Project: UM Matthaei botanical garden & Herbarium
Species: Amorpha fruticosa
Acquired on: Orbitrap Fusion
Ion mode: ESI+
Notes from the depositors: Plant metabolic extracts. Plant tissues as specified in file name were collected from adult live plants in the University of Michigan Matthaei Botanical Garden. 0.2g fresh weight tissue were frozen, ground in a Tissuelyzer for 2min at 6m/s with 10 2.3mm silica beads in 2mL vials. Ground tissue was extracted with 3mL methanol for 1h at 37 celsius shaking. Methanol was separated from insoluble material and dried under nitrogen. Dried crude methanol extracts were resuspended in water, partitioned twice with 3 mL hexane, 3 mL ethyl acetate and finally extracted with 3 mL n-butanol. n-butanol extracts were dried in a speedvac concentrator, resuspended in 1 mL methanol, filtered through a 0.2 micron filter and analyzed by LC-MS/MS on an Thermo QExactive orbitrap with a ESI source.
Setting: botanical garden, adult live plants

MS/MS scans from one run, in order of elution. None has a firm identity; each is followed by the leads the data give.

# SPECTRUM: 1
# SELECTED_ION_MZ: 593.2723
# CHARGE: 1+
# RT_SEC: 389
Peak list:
- 133.1015 [6%] = C10H13+
- 147.1170 [8%] = C11H15+
- 155.0103 [8%] = C3H8O5P+
- 161.1325 [10%] = C12H17+
- 173.1325 [8%] = C13H17+
- 175.1482 [8%] = C13H19+
- 217.1942 [7%]
- 241.1951 [40%] = C18H25+
- 259.2058 [33%] = C18H27O+
- 261.0373 [9%] = C6H14O9P+
- 275.2007 [7%] = C18H27O2+
- 315.2325 [12%] = C21H31O2+
- 333.2422 [100%] = C21H33O3+
- 575.2588 [6%]
Assignment: Probably LPI 18:4, C27H45O12P, as [M+H]+.

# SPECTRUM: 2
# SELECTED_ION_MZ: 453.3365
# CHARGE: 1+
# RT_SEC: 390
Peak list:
- 95.0861 [51%] = C7H11+
- 109.1016 [18%] = C8H13+
- 135.1167 [26%] = C10H15+
- 187.1487 [17%] = C14H19+
- 201.1636 [26%] = C15H21+
- 247.1692 [23%] = C16H23O2+
- 259.1702 [42%] = C17H23O2+
- 273.1834 [17%]
- 287.2007 [29%] = C19H27O2+
- 299.2017 [17%] = C20H27O2+
- 407.3333 [19%] = C29H43O+ (CH2O2 lost)
- 423.3253 [22%] = C29H43O2+ (CH2O lost)
- 435.3236 [60%]
- 453.3375 [100%] = C30H45O3+ (precursor)
Assignment: Composition C30H45O3+; not identified further.

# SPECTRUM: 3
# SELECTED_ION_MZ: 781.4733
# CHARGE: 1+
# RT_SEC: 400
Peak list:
- 83.0496 [27%] = C5H7O+
- 85.0289 [66%] = C4H5O2+
- 109.1013 [26%] = C8H13+
- 111.0443 [44%] = C6H7O2+
- 129.0546 [37%] = C6H9O3+
- 141.0182 [60%] = C6H5O4+
- 147.0652 [24%] = C6H11O4+
- 203.1795 [47%] = C15H23+
- 217.1950 [26%] = C16H25+
- 221.1900 [23%] = C15H25O+
- 247.2056 [25%] = C17H27O+
- 305.0872 [32%] = C12H17O9+
- 423.3614 [100%]
- 441.3729 [99%] = C30H49O2+
Assignment: C42H69O13+; most likely C42H68O13 as [M+H]+. No structure assigned.

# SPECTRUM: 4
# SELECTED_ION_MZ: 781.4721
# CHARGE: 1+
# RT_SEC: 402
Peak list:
- 83.0499 [24%] = C5H7O+
- 85.0290 [55%] = C4H5O2+
- 111.0445 [49%] = C6H7O2+
- 129.0550 [27%] = C6H9O3+
- 141.0181 [54%] = C6H5O4+
- 159.0290 [24%] = C6H7O5+
- 177.1644 [19%] = C13H21+
- 189.1646 [19%] = C14H21+
- 203.1795 [39%] = C15H23+
- 217.1952 [28%] = C16H25+
- 247.2056 [18%] = C17H27O+
- 305.0861 [34%]
- 423.3618 [100%] = C30H47O+
- 441.3727 [88%] = C30H49O2+
Assignment: C42H69O13+; most likely C42H68O13 as [M+H]+. No structure assigned.

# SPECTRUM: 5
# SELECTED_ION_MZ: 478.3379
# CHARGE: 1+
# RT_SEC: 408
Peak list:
- 60.0452 [27%] = C2H6NO+
- 85.0291 [3%]
- 102.0552 [4%]
- 206.1020 [5%] = C8H16NO5+
- 224.1130 [4%] = C8H18NO6+
- 280.2629 [13%]
- 298.2739 [17%] = C18H36NO2+
- 316.2844 [100%] = C18H38NO3+
- 336.6917 [2%]
- 336.7312 [5%]
- 358.2940 [6%]
- 442.3161 [2%]
- 460.3276 [5%] = C24H46NO7+ (H2O lost)
- 478.3374 [37%] = C24H48NO8+ (precursor)
Assignment: Tentatively the lipid HexCer 18:0;O2 (C24H47NO8, [M+H]+).

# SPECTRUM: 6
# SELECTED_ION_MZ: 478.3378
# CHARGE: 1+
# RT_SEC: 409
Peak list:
- 60.0451 [26%] = C2H6NO+
- 85.0287 [3%]
- 102.0551 [3%]
- 104.0707 [2%]
- 145.0499 [2%]
- 206.1019 [4%]
- 224.1123 [4%]
- 280.2635 [11%] = C18H34NO+
- 298.2736 [17%] = C18H36NO2+
- 316.2844 [100%] = C18H38NO3+
- 336.7244 [3%]
- 358.2945 [5%]
- 460.3254 [4%]
- 478.3363 [36%] = C24H48NO8+ (precursor)
Assignment: Tentatively the lipid HexCer 18:0;O2 (C24H47NO8, [M+H]+).

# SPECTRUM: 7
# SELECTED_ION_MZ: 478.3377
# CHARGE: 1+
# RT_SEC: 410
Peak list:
- 60.0452 [28%] = C2H6NO+
- 85.0288 [4%]
- 102.0553 [3%]
- 206.1026 [5%] = C8H16NO5+
- 224.1127 [5%] = C8H18NO6+
- 280.2635 [10%] = C18H34NO+
- 298.2742 [16%] = C18H36NO2+
- 316.2845 [100%] = C18H38NO3+
- 358.2944 [6%]
- 442.3160 [3%]
- 460.3283 [3%]
- 478.3377 [39%] = C24H48NO8+ (precursor)
Assignment: Tentatively the lipid HexCer 18:0;O2 (C24H47NO8, [M+H]+).

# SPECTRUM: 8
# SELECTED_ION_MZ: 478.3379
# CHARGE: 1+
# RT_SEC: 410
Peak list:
- 60.0452 [31%] = C2H6NO+
- 85.0289 [4%]
- 104.0713 [3%]
- 206.1028 [4%]
- 224.1125 [4%] = C8H18NO6+
- 280.2635 [9%] = C18H34NO+
- 298.2739 [16%] = C18H36NO2+
- 316.2845 [100%] = C18H38NO3+
- 336.7121 [4%]
- 358.2954 [5%] = C20H40NO4+
- 442.3148 [3%]
- 460.3267 [3%]
- 478.3377 [42%] = C24H48NO8+ (precursor)
Assignment: Tentatively the lipid HexCer 18:0;O2 (C24H47NO8, [M+H]+).

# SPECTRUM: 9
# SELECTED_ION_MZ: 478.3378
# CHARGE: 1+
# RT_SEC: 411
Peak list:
- 60.0451 [29%] = C2H6NO+
- 85.0293 [5%] = C4H5O2+
- 224.1127 [7%] = C8H18NO6+
- 280.2632 [8%] = C18H34NO+
- 288.9968 [3%]
- 298.2749 [15%] = C18H36NO2+
- 316.2846 [100%] = C18H38NO3+
- 336.6908 [8%]
- 336.7298 [6%]
- 344.9421 [3%]
- 358.2947 [9%] = C20H40NO4+
- 408.7080 [4%]
- 424.3069 [3%]
- 478.3381 [37%] = C24H48NO8+ (precursor)
Assignment: Tentatively the lipid HexCer 18:0;O2 (C24H47NO8, [M+H]+).

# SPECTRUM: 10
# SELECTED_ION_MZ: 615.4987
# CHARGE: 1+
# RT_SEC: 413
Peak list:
- 67.0551 [9%] = C5H7+
- 81.0704 [17%] = C6H9+
- 95.0858 [15%] = C7H11+
- 149.1322 [10%] = C11H17+
- 173.1325 [12%] = C13H17+
- 261.2210 [10%] = C18H29O+
- 335.2591 [14%] = C21H35O3+
- 336.7183 [20%]
- 337.2735 [20%] = C21H37O3+
- 351.8198 [8%]
- 523.4495 [8%]
- 579.1594 [9%]
- 597.4858 [19%]
- 615.4978 [100%] = C39H67O5+ (precursor)
Assignment: Composition C39H67O5+; not identified further. Class: Glycerolipids.

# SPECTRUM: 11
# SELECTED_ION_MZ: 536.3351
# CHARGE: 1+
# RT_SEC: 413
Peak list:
- 86.0969 [7%] = C5H12N+
- 104.1073 [71%] = C5H14NO+
- 184.0733 [100%] = C5H15NO4P+
- 233.2972 [2%]
- 287.0542 [3%]
- 288.0580 [5%]
- 299.0616 [4%]
- 336.6950 [5%]
- 336.7322 [4%]
- 431.8854 [2%]
- 500.3147 [6%] = C26H47NO6P+ (2 H2O lost)
- 518.3243 [43%] = C26H49NO7P+ (H2O lost)
Assignment: Tentatively the lipid LPC 18:2;O (C26H50NO8P, [M+H]+).

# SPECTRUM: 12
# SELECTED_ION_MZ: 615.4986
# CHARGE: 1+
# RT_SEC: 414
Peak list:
- 67.0550 [9%] = C5H7+
- 81.0705 [14%] = C6H9+
- 82.9080 [9%]
- 95.0861 [15%] = C7H11+
- 109.1016 [14%] = C8H13+
- 121.1014 [10%] = C9H13+
- 135.1169 [8%] = C10H15+
- 259.2053 [8%] = C18H27O+
- 335.2569 [13%]
- 336.7046 [14%]
- 337.2711 [19%]
- 356.0658 [8%]
- 597.4883 [13%] = C39H65O4+ (H2O lost)
- 615.4979 [100%] = C39H67O5+ (precursor)
Assignment: Composition C39H67O5+; not identified further. Class: Glycerolipids.

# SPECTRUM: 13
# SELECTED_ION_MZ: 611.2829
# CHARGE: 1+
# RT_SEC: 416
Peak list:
- 71.0862 [7%] = C5H11+
- 81.0704 [6%] = C6H9+
- 93.0704 [7%] = C7H9+
- 95.0858 [6%] = C7H11+
- 99.0810 [15%] = C6H11O+
- 121.1012 [12%] = C9H13+
- 133.1016 [5%] = C10H13+
- 135.1170 [10%] = C10H15+
- 179.1431 [64%] = C12H19O+
- 259.2063 [6%] = C18H27O+
- 277.1864 [5%]
- 277.2159 [38%] = C18H29O2+
- 303.0495 [28%]
- 351.2527 [100%] = C21H35O4+
Assignment: Tentatively the lipid PI 18:2 (C27H47O13P, [M+H]+).

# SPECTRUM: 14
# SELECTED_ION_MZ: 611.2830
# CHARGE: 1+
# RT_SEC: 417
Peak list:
- 71.0861 [8%] = C5H11+
- 83.0860 [7%] = C6H11+
- 99.0808 [18%] = C6H11O+
- 135.1171 [14%] = C10H15+
- 149.1329 [7%] = C11H17+
- 179.1430 [55%] = C12H19O+
- 277.2159 [39%] = C18H29O2+
- 303.0496 [42%] = C15H11O7+
- 335.0736 [7%] = C9H20O11P+
- 336.6705 [10%]
- 336.7069 [14%]
- 351.2523 [100%]
- 355.0682 [8%]
- 356.0692 [11%]
Assignment: Composition C27H48O13P+; not identified further.

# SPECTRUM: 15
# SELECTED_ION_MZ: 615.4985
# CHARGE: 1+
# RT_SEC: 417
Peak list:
- 67.0549 [9%] = C5H7+
- 81.0704 [15%] = C6H9+
- 95.0860 [16%] = C7H11+
- 109.1012 [10%] = C8H13+
- 121.1011 [9%] = C9H13+
- 135.1168 [14%] = C10H15+
- 175.1470 [9%]
- 259.2049 [9%]
- 261.2219 [16%] = C18H29O+
- 335.2585 [12%] = C21H35O3+
- 337.2752 [25%] = C21H37O3+
- 389.2267 [11%]
- 597.4870 [17%] = C39H65O4+ (H2O lost)
- 615.4972 [100%] = C39H67O5+ (precursor)
Assignment: C39H67O5+; most likely C39H66O5 as [M+H]+. No structure assigned.
